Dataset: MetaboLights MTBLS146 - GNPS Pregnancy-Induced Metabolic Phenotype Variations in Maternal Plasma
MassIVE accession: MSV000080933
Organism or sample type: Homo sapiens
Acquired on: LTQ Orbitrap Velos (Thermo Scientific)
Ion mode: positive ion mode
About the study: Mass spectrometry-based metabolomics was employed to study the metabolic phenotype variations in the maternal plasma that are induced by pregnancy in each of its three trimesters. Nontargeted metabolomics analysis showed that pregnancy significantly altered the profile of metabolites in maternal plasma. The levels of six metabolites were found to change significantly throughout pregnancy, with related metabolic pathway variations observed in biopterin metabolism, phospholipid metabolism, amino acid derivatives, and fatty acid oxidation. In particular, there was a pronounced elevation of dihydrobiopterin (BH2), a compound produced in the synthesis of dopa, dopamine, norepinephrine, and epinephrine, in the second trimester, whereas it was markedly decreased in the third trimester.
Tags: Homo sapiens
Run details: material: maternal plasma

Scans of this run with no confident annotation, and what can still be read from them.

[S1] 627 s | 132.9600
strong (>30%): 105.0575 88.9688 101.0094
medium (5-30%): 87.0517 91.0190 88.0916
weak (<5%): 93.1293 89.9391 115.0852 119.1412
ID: Likely inorganic or metal-containing ion. A better scan would help confirm this.

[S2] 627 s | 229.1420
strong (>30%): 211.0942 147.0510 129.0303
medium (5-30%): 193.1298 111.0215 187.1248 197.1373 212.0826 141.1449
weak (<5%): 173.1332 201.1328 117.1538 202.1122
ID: Best ion formula, uncertain: C12H21O4+. A better scan would help confirm this. Much of the strong signal is not assigned to this ion.

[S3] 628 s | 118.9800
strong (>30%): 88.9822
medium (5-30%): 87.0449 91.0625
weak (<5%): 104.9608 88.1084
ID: Likely inorganic or metal-containing ion. A better scan would help confirm this.

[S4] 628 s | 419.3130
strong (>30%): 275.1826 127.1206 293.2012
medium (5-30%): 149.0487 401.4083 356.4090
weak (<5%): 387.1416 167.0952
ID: Best ion formula, uncertain: C26H43O4+. A better scan would help confirm this. Much of the strong signal is not assigned to this ion.

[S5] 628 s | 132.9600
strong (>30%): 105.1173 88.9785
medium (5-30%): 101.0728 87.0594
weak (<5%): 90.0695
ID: Likely inorganic or metal-containing ion. A better scan would help confirm this.

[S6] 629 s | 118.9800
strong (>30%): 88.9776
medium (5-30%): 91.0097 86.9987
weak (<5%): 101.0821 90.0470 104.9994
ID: Likely inorganic or metal-containing ion. A better scan would help confirm this.

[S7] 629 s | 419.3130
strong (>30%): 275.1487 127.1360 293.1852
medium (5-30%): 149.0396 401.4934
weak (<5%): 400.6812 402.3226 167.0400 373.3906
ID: Best ion formula, uncertain: C26H43O4+. A better scan would help confirm this. Much of the strong signal is not assigned to this ion.

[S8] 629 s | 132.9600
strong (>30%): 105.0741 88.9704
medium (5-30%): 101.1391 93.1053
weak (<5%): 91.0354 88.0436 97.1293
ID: Likely inorganic or metal-containing ion. A better scan would help confirm this.

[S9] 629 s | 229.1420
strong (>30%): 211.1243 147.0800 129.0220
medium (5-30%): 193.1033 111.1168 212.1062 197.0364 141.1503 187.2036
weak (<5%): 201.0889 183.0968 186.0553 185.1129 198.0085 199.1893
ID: Best ion formula, uncertain: C12H21O4+. A better scan would help confirm this. Much of the strong signal is not assigned to this ion.

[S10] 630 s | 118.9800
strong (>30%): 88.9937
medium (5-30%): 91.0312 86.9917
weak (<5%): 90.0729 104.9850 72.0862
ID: Likely inorganic or metal-containing ion. A better scan would help confirm this.

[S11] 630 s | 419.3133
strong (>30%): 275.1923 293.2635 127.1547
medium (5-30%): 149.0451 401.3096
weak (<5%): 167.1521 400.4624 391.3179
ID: Best ion formula, uncertain: C26H43O4+. A better scan would help confirm this. Much of the strong signal is not assigned to this ion.

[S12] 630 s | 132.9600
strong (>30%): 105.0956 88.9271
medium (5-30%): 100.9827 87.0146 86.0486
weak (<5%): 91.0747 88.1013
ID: Likely inorganic or metal-containing ion.

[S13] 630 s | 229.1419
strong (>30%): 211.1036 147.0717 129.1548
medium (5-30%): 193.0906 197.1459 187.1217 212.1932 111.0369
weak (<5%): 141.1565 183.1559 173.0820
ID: Best ion formula, uncertain: C12H21O4+. A better scan would help confirm this. Much of the strong signal is not assigned to this ion.

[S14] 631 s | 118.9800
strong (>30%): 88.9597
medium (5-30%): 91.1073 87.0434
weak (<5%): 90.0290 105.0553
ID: Likely inorganic or metal-containing ion.

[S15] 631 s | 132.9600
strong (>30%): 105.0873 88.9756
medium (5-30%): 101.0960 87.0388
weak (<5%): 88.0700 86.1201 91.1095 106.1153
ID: Likely inorganic or metal-containing ion. A better scan would help confirm this.

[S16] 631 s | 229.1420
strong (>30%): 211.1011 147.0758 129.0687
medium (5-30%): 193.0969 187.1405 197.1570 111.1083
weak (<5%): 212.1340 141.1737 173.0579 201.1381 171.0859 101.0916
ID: Best ion formula, uncertain: C12H21O4+. A better scan would help confirm this. Much of the strong signal is not assigned to this ion.

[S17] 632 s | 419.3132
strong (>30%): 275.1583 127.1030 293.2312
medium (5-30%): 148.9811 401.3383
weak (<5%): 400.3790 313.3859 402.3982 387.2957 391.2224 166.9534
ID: Best ion formula, uncertain: C26H43O4+. A better scan would help confirm this. Much of the strong signal is not assigned to this ion.

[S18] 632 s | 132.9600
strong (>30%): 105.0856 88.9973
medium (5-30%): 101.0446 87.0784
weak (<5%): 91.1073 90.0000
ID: Likely inorganic or metal-containing ion. A better scan would help confirm this.

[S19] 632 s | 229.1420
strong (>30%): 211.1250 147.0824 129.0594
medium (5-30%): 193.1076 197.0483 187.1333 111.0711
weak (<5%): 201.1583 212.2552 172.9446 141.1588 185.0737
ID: Best ion formula, uncertain: C12H21O4+. A better scan would help confirm this. Much of the strong signal is not assigned to this ion.

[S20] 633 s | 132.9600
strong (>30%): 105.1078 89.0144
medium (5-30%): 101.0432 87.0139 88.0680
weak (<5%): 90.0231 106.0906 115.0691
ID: Likely inorganic or metal-containing ion. A better scan would help confirm this.

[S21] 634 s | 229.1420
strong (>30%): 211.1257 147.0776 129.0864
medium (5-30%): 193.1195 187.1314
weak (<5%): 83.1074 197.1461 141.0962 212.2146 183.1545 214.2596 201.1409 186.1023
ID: Best ion formula, uncertain: C12H21O4+. A better scan would help confirm this. Much of the strong signal is not assigned to this ion.

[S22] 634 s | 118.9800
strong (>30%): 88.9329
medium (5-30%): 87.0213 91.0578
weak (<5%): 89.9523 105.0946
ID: Likely inorganic or metal-containing ion. A better scan would help confirm this.
